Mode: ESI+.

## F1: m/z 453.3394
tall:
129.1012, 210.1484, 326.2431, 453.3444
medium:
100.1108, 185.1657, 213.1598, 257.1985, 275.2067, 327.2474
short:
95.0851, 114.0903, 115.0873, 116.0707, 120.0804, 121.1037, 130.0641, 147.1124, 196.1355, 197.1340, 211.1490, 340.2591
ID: By mass alone: 116.0707 C5H10NO2+, 115.0873 C5H11N2O+, 100.1108 C6H14N+. Candidate ion formulas, none certain: C24H45N4O4+ (score 0.09, explains 90%). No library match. RT 464 s.

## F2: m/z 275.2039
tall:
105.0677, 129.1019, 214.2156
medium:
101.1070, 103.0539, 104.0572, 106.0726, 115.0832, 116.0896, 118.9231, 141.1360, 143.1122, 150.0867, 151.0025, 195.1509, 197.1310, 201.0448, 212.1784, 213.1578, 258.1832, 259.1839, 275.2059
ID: By mass alone: 141.1360 C8H17N2+. Candidate ion formulas, none certain: C12H27N4O3+ (score 0.30, explains 56%). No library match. RT 450 s.

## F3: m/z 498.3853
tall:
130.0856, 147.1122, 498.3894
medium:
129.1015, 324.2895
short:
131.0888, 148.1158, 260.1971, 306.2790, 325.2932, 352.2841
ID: Ion C27H52N3O5+, likely [M+H]+ of C27H51N3O5; structure open. RT 523 s.
Peak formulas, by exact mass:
  130.0856 C6H12NO2+
  147.1122 C6H15N2O2+
  306.2790 C20H36NO+ (loss of C7H16N2O4)
  324.2895 C20H38NO2+ (loss of C7H14N2O3)
  352.2841 C21H38NO3+ (loss of C6H14N2O2)
  498.3894 C27H52N3O5+ precursor

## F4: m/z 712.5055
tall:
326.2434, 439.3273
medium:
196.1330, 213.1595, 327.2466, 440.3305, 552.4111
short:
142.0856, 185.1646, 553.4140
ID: Tentatively Rhabdopeptide J, CNC(C(=O)NC(C(=O)N(C)C(C(=O)N(C)C(C(=O)N(C)C(C(=O)NCCc1c[nH]c2ccccc12)C(C)C)C(C)C)C(C)C)C(C)C)C(C)C or a related isomer (C39H65N7O5, [M+H]+). Likely class: Carboxylic acids and derivatives. RT 465 s.
Peak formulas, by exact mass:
  142.0856 C7H12NO2+
  185.1646 C10H21N2O+
  196.1330 C11H18NO2+
  213.1595 C11H21N2O2+
Ranked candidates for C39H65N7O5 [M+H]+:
  Rhabdopeptide J, CNC(C(=O)NC(C(=O)N(C)C(C(=O)N(C)C(C(=O)N(C)C(C(=O)NCCc1c[nH]c2ccccc12)C(C)C)C(C)C)C(C)C)C(C)C)C(C)C (37%)
  CC(C)C(N)C(=O)N(C)C(C(=O)N(C)C(C(=O)N(C)C(C(=O)N(C)C(C(=O)NCCc1c[nH]c2ccccc12)C(C)C)C(C)C)C(C)C)C(C)C (in silico) (3%)
  none of these (60%)

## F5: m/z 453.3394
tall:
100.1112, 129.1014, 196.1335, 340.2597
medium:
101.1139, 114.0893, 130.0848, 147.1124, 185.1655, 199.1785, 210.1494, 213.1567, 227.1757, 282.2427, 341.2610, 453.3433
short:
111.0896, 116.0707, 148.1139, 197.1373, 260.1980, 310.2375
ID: By mass alone: 116.0707 C5H10NO2+, 100.1112 C6H14N+. Candidate ion formulas, none certain: C24H45N4O4+ (score 0.09, explains 92%). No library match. RT 454 s.

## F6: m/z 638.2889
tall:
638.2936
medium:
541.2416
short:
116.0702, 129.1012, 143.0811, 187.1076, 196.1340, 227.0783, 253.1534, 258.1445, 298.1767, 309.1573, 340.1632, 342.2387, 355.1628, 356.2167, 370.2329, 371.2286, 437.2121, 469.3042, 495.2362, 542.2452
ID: Tentative composition C34H41N5NaO6+. RT 520 s.
Peak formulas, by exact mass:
  116.0702 C5H10NO2+
  196.1340 C11H18NO2+
  638.2936 C34H41N5NaO6+ precursor

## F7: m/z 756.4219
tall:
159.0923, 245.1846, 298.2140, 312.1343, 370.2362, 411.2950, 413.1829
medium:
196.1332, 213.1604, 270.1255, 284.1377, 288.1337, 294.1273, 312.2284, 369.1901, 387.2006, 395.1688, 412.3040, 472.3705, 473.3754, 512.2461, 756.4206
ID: Tentative composition C38H58N7O9+. RT 495 s.
Peak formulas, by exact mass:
  159.0923 C10H11N2+
  196.1332 C11H18NO2+
  245.1846 C12H25N2O3+
  284.1377 C16H18N3O2+
  756.4206 C38H58N7O9+ precursor

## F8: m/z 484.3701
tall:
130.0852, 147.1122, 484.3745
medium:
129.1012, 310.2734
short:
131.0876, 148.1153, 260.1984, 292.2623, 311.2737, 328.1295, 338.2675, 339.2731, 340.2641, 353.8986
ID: Ion C26H50N3O5+, likely [M+H]+ of C26H49N3O5; structure open. RT 513 s.
Peak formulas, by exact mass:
  130.0852 C6H12NO2+
  147.1122 C6H15N2O2+
  310.2734 C19H36NO2+ (loss of C7H14N2O3)
  311.2737 C23H35+ (loss of C3H15N3O5)
  338.2675 C20H36NO3+ (loss of C6H14N2O2)
  484.3745 C26H50N3O5+ precursor

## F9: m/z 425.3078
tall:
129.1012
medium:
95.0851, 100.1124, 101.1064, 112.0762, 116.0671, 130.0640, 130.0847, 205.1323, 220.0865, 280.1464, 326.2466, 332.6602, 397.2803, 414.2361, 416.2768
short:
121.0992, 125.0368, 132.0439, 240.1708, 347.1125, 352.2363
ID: Tentative composition C22H41N4O4+. Possibly formed in the source. RT 463 s.
Peak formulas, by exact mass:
  95.0851 C7H11+
  100.1124 C6H14N+
  101.1064 C5H13N2+
  112.0762 C6H10NO+
  121.0992 C9H13+
  130.0640 C9H8N+
  130.0847 C6H12NO2+
  132.0439 C8H6NO+
  205.1323 C12H17N2O+
  240.1708 C12H22N3O2+ (loss of C10H19NO2)
  397.2803 C20H37N4O4+ (loss of C2H4)

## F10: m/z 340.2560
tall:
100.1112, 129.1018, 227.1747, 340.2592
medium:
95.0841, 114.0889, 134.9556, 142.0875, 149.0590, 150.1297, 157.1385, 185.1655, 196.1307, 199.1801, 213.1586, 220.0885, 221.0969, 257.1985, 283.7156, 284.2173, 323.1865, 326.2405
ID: By mass alone: 100.1112 C6H14N+. Candidate ion formulas, none certain: C18H34N3O3+ (score 0.30, explains 70%). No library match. RT 524 s.

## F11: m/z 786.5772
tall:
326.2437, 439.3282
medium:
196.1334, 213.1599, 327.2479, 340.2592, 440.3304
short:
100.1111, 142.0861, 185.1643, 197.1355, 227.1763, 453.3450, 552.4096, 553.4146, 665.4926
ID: Tentatively CNC(C(=O)NC(C(=O)N(C)C(C(=O)N(C)C(C(=O)N(C)C(C(=O)N(C)C(C(=O)NCCc1ccccc1)C(C)C)C(C)C)C(C)C)C(C)C)C(C)C)C(C)C or a related isomer (C43H75N7O6, [M+H]+). Likely class: Carboxylic acids and derivatives. RT 503 s.
Peak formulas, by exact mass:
  142.0861 C7H12NO2+
  185.1643 C10H21N2O+
  196.1334 C11H18NO2+
  213.1599 C11H21N2O2+
Ranked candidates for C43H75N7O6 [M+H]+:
  CNC(C(=O)NC(C(=O)N(C)C(C(=O)N(C)C(C(=O)N(C)C(C(=O)N(C)C(C(=O)NCCc1ccccc1)C(C)C)C(C)C)C(C)C)C(C)C)C(C)C)C(C)C (33%)
  CC(C)C(N)C(=O)N(C)C(C(=O)N(C)C(C(=O)N(C)C(C(=O)N(C)C(C(=O)N(C)C(C(=O)NCCc1ccccc1)C(C)C)C(C)C)C(C)C)C(C)C)C(C)C (in silico) (4%)
  none of these (63%)

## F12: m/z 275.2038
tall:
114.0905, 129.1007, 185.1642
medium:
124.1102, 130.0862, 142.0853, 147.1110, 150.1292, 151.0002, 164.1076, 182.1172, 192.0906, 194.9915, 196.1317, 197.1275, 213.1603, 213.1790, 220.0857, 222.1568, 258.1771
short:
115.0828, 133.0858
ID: Losses from the precursor: NH3 to 258.1771. Candidate ion formulas, none certain: C12H27N4O3+ (score 0.52, explains 80%). If right, neutral C12H26N4O3, [M+H]+. Assuming C12H27N4O3+: peaks explained: 258.1771 C12H24N3O3+, 222.1568 C12H20N3O+, 213.1603 C11H21N2O2+, 197.1275 C10H17N2O2+, 196.1317 C11H18NO2+, 185.1642 C10H21N2O+, 182.1172 C10H16NO2+, 164.1076 C10H14NO+, 147.1110 C6H15N2O2+, 142.0853 C7H12NO2+, 130.0862 C6H12NO2+, 124.1102 C8H14N+, 114.0905 C6H12NO+. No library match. RT 480 s.

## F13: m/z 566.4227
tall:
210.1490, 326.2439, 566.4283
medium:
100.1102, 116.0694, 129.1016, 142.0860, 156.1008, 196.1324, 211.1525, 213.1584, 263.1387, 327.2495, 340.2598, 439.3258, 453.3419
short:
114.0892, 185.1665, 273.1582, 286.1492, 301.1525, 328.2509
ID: Tentative composition C30H56N5O5+. RT 498 s.
Peak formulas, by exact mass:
  100.1102 C6H14N+
  116.0694 C5H10NO2+
  142.0860 C7H12NO2+
  156.1008 C8H14NO2+
  196.1324 C11H18NO2+
  210.1490 C12H20NO2+
  213.1584 C11H21N2O2+
  273.1582 C16H21N2O2+
  286.1492 C11H20N5O4+
  326.2439 C17H32N3O3+
  340.2598 C18H34N3O3+
  566.4283 C30H56N5O5+ precursor

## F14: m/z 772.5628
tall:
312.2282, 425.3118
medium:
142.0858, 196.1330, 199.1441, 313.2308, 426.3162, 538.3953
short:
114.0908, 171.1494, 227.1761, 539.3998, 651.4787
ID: Tentative composition C42H74N7O6+. RT 506 s.
Peak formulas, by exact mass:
  142.0858 C7H12NO2+
  171.1494 C9H19N2O+
  196.1330 C11H18NO2+
  199.1441 C10H19N2O2+

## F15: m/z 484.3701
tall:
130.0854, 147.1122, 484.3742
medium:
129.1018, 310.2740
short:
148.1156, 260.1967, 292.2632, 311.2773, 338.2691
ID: Ion C26H50N3O5+, likely [M+H]+ of C26H49N3O5; structure open. RT 502 s.
Peak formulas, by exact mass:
  130.0854 C6H12NO2+
  147.1122 C6H15N2O2+
  310.2740 C19H36NO2+ (loss of C7H14N2O3)
  338.2691 C20H36NO3+ (loss of C6H14N2O2)
  484.3742 C26H50N3O5+ precursor

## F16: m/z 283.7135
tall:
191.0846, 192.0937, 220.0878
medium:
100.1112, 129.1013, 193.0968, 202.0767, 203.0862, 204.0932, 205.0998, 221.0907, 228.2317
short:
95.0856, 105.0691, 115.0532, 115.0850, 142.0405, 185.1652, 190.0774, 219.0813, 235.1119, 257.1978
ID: Formula: undetermined. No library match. RT 490 s.

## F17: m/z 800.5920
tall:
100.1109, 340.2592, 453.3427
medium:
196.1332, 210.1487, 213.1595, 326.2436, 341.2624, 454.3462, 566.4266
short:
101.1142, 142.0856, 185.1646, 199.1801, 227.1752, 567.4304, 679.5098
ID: Ion C44H78N7O6+, likely [M+H]+ of C44H77N7O6; structure open. RT 524 s.
Peak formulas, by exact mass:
  100.1109 C6H14N+
  142.0856 C7H12NO2+
  185.1646 C10H21N2O+
  196.1332 C11H18NO2+
  210.1487 C12H20NO2+
  213.1595 C11H21N2O2+
  227.1752 C12H23N2O2+
Ranked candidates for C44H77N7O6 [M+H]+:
  Rhabdopeptide 5, CNC(CC(C)C)C(=O)N(C)C(C(=O)NC(C(=O)N(C)C(C(=O)N(C)C(C(=O)N(C)C(C(=O)NCCc1ccccc1)C(C)C)C(C)C)C(C)C)C(C)C)C(C)C (15%)
  CNC(CC(C)C)C(=O)NC(C(=O)N(C)C(C(=O)N(C)C(C(=O)N(C)C(C(=O)N(C)C(C(=O)NCCc1ccccc1)C(C)C)C(C)C)C(C)C)C(C)C)C(C)C (5%)
  CC(C)C(NC(=O)C(C(C)C)N(C)C)C(=O)N(C)C(C(=O)N(C)C(C(=O)N(C)C(C(=O)N(C)C(C(=O)NCCc1ccccc1)C(C)C)C(C)C)C(C)C)C(C)C (in silico) (5%)
  none of these (75%)

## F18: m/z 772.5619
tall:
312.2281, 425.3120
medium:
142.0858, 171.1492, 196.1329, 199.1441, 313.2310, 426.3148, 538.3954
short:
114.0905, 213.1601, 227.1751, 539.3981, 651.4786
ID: Tentative composition C42H74N7O6+. RT 503 s.
Peak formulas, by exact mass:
  142.0858 C7H12NO2+
  171.1492 C9H19N2O+
  196.1329 C11H18NO2+
  199.1441 C10H19N2O2+
  227.1751 C12H23N2O2+

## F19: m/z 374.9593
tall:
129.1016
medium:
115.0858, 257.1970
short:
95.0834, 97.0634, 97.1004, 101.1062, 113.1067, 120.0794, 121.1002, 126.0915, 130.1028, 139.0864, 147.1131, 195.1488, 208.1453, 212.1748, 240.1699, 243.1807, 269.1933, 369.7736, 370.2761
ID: By mass alone: 115.0858 C5H11N2O+, 101.1062 C5H13N2+, 97.1004 C7H13+. Formula: undetermined. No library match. RT 444 s.

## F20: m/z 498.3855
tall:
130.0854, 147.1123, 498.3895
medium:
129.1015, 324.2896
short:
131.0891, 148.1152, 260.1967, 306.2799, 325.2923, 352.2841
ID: Ion C27H52N3O5+, likely [M+H]+ of C27H51N3O5; structure open. RT 519 s.
Peak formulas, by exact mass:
  130.0854 C6H12NO2+
  147.1123 C6H15N2O2+
  324.2896 C20H38NO2+ (loss of C7H14N2O3)
  352.2841 C21H38NO3+ (loss of C6H14N2O2)
  498.3895 C27H52N3O5+ precursor

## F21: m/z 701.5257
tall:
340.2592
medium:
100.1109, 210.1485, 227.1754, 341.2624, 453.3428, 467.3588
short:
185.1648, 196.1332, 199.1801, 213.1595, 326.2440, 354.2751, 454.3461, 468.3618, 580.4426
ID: [M+H]+ of C39H68N6O5; probably Rhabdopeptide 700.5, CNC(C(=O)N(C)C(CC(C)C)C(=O)N(C)C(C(=O)N(C)C(C(=O)N(C)C(C(=O)NCCc1ccccc1)C(C)C)C(C)C)C(C)C)C(C)C or a near isomer. Likely class: Carboxylic acids and derivatives. RT 511 s.
Peak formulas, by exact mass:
  100.1109 C6H14N+
  185.1648 C10H21N2O+
  199.1801 C11H23N2O+
  210.1485 C12H20NO2+
  213.1595 C11H21N2O2+

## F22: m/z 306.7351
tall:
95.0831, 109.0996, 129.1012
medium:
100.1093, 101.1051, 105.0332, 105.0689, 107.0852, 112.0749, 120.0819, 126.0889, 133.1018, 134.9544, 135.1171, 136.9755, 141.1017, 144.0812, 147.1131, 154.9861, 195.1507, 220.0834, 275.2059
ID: By mass alone: 101.1051 C5H13N2+. Formula: undetermined. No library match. RT 447 s.

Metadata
Organism or sample type: Photorhabdus or Xenorhabdus
Acquired on: impact
Preparation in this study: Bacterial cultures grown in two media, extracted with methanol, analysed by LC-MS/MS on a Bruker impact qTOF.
Material: bacterial culture extract
Method: Bruker impact qTOF LC-MS/MS
Extract: methanol
Data set: PhotoXeno Thai screen
Tags: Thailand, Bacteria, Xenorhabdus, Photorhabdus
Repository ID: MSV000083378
